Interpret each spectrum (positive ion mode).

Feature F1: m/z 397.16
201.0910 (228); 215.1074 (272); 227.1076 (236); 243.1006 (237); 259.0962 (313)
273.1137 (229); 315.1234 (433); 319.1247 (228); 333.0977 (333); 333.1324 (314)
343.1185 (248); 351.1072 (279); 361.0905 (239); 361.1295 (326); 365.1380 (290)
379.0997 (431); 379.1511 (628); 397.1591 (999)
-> Reads as calcium adduct ion (CaC12H32NO9Na+). Confidence 0.69. It comes off at 3.3 min.

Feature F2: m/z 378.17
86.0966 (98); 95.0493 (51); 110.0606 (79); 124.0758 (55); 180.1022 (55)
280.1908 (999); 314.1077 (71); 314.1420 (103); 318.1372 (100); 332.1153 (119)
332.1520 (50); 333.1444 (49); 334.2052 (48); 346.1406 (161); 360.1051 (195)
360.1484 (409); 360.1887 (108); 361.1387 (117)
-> Small ions: 124.0758 C7H10NO+, 110.0606 C6H8NO+, 95.0493 C6H7O+, 86.0966 C5H12N+. It comes off at 3.4 min.

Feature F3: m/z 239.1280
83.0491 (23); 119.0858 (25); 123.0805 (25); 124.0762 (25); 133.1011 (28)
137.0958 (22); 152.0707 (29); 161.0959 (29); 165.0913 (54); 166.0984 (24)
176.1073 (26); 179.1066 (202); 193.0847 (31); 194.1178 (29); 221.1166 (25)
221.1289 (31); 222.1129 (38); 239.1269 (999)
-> Small ions: 133.1011 C10H13+, 123.0805 C8H11O+, 119.0858 C9H11+, 83.0491 C5H7O+. It comes off at 3.3 min.

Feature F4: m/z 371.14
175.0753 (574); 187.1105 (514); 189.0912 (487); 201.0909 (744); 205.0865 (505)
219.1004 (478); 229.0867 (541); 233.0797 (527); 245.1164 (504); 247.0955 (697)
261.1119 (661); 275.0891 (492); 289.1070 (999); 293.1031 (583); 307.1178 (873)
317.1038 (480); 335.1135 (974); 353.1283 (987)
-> Reads as calcium adduct ion (CaC16H28N2O3Cl+). Confidence 0.54. It comes off at 3.6 min.

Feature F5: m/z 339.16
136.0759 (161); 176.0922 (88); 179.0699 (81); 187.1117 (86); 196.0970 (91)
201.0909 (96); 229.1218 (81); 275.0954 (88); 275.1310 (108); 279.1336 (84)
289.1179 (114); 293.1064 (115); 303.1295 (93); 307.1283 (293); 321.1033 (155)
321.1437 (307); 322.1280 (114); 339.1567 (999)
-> Reads as calcium adduct ion (CaC15H27N2O4+). Confidence 0.58. It comes off at 3.3 min.

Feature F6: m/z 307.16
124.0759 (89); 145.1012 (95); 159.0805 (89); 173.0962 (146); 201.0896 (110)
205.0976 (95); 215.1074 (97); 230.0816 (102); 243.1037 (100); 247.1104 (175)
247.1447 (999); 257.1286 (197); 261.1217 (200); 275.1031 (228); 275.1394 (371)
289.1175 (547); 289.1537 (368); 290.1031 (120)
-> Small ions: 124.0759 C7H10NO+. It comes off at 3.5 min.

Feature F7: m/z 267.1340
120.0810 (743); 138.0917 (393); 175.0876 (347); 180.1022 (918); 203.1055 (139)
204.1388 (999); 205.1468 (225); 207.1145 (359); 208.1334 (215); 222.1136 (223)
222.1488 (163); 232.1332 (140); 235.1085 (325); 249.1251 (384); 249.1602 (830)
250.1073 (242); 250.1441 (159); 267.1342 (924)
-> Small ions: 138.0917 C8H12NO+, 120.0810 C8H10N+. It comes off at 3.7 min.

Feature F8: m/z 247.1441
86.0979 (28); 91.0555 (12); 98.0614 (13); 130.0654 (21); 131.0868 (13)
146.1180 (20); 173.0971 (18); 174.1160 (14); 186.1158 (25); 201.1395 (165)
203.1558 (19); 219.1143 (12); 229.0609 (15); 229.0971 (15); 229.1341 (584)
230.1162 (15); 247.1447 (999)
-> No annotation. It comes off at 3.5 min.

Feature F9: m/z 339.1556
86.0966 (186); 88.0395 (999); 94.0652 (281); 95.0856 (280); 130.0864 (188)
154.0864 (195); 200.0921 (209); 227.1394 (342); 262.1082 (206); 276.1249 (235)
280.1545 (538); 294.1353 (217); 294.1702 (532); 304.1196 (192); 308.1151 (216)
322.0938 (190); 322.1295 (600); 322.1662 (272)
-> Small ions: 154.0864 C8H12NO2+, 130.0864 C6H12NO2+, 95.0856 C7H11+, 94.0652 C6H8N+, 88.0395 C3H6NO2+, 86.0966 C5H12N+. It comes off at 3.5 min.

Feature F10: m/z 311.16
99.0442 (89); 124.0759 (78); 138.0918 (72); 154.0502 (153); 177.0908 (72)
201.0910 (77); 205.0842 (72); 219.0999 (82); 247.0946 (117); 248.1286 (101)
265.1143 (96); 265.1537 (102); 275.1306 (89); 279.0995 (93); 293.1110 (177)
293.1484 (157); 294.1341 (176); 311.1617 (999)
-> Small ions: 154.0502 C7H8NO3+, 138.0918 C8H12NO+, 124.0759 C7H10NO+, 99.0442 C5H7O2+. It comes off at 3.4 min.

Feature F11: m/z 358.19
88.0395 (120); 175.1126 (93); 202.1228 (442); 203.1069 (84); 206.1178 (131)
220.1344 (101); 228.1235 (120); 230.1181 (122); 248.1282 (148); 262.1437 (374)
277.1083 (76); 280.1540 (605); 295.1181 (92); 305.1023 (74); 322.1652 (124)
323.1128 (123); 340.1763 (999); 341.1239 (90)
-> Reads as calcium adduct ion (CaC16H32NO5+). Confidence 0.52. It comes off at 3.5 min.

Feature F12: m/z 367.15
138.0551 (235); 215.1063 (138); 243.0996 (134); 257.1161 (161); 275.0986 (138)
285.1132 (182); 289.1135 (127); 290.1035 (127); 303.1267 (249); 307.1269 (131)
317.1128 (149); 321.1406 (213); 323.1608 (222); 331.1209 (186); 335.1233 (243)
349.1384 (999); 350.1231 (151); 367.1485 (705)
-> Small ions: 138.0551 C7H8NO2+. It comes off at 3.6 min.

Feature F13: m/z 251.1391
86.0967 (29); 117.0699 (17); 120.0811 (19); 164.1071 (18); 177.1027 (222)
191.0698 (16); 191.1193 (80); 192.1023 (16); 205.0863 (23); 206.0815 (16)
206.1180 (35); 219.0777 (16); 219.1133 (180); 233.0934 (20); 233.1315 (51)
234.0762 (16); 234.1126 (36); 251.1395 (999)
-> Small ions: 164.1071 C10H14NO+, 120.0811 C8H10N+, 117.0699 C9H9+, 86.0967 C5H12N+. It comes off at 3.6 min.

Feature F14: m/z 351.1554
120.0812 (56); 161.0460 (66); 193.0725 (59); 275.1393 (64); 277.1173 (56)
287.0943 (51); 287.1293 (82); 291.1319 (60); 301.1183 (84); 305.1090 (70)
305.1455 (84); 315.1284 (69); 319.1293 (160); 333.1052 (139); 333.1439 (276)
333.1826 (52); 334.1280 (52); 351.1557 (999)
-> Small ions: 120.0812 C8H10N+. It comes off at 3.3 min.

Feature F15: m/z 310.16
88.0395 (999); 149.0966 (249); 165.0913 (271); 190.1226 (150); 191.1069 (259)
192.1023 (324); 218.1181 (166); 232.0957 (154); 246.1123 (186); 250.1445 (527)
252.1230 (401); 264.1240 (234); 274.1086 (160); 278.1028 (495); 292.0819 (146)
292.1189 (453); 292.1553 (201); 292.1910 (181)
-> Small ions: 149.0966 C10H13O+, 88.0395 C3H6NO2+. It comes off at 3.4 min.

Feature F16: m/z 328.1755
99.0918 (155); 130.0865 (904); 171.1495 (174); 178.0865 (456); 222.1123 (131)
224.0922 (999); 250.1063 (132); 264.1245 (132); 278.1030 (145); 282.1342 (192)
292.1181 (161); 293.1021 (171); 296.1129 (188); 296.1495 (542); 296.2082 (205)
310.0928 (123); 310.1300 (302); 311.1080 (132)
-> Small ions: 171.1495 C9H19N2O+, 130.0865 C6H12NO2+, 99.0918 C5H11N2+. It comes off at 3.6 min.

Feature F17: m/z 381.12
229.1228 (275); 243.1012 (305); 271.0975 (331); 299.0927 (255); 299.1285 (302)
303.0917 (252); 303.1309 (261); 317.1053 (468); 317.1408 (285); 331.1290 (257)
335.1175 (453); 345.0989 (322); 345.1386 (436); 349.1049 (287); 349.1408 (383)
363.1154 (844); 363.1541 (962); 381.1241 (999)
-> Unknown. It comes off at 3.4 min.

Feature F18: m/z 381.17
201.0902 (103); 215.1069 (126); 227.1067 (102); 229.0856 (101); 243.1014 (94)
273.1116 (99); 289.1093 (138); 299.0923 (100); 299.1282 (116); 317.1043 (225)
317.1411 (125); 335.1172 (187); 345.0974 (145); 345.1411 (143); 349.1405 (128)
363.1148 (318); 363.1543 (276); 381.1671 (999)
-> Unassigned. It comes off at 3.2 min.

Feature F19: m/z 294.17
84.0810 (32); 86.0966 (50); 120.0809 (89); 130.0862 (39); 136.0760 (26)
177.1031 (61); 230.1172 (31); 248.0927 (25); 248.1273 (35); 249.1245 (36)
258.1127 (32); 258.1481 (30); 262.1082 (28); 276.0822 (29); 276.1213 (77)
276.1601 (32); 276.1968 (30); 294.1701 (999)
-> Small ions: 136.0760 C8H10NO+, 130.0862 C6H12NO2+, 120.0809 C8H10N+, 86.0966 C5H12N+, 84.0810 C5H10N+. It comes off at 3.2 min.

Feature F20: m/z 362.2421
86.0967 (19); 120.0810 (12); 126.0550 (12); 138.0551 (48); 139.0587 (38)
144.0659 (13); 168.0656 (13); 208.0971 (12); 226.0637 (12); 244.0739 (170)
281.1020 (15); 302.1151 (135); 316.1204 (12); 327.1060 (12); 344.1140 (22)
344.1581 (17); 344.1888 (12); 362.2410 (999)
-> Small ions: 168.0656 C8H10NO3+, 144.0659 C6H10NO3+, 138.0551 C7H8NO2+, 126.0550 C6H8NO2+, 120.0810 C8H10N+, 86.0967 C5H12N+. It comes off at 3.7 min.

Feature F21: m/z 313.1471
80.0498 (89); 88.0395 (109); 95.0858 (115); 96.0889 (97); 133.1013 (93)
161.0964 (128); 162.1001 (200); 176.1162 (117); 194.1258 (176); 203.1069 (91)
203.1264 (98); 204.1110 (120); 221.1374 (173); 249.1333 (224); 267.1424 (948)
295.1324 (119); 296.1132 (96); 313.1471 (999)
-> Small ions: 133.1013 C10H13+, 95.0858 C7H11+, 88.0395 C3H6NO2+, 80.0498 C5H6N+. It comes off at 3.3 min.

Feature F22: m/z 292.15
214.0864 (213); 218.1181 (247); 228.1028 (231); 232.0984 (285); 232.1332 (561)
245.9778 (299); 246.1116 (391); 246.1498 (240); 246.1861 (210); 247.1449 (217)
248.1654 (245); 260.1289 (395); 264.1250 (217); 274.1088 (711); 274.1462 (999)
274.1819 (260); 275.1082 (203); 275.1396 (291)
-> Unassigned. It comes off at 3.3 min.

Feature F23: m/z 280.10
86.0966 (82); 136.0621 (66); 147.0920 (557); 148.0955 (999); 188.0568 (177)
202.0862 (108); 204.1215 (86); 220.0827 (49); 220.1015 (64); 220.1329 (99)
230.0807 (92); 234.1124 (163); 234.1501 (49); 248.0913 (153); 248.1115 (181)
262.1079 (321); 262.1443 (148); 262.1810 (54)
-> Small ions: 86.0966 C5H12N+. It comes off at 3.2 min.

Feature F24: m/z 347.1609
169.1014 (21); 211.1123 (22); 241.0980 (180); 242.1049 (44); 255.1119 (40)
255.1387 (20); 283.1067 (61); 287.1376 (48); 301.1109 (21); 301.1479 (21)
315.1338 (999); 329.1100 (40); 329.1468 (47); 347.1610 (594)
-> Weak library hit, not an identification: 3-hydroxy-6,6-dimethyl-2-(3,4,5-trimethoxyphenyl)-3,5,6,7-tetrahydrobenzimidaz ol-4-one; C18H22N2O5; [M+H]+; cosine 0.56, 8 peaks. It comes off at 3.7 min.

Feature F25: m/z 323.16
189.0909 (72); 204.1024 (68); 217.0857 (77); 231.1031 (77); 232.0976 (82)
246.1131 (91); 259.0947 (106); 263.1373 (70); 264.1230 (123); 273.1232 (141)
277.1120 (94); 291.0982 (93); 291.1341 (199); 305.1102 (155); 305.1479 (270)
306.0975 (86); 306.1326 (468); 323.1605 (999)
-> No confident match or formula. It comes off at 3.7 min.

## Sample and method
Source given for the study: environmental samples
Instrument: Q Exactive
Study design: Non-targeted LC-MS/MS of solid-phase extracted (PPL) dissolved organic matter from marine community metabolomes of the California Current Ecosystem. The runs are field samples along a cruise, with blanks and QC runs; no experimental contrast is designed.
This injection: latitude and longitude as deposited: 34.85 N, 121.42 W; method: C18 reverse phase, positive ESI, Q Exactive; material: seawater dissolved organic matter; extract: PPL solid-phase extraction, methanol elution
Title: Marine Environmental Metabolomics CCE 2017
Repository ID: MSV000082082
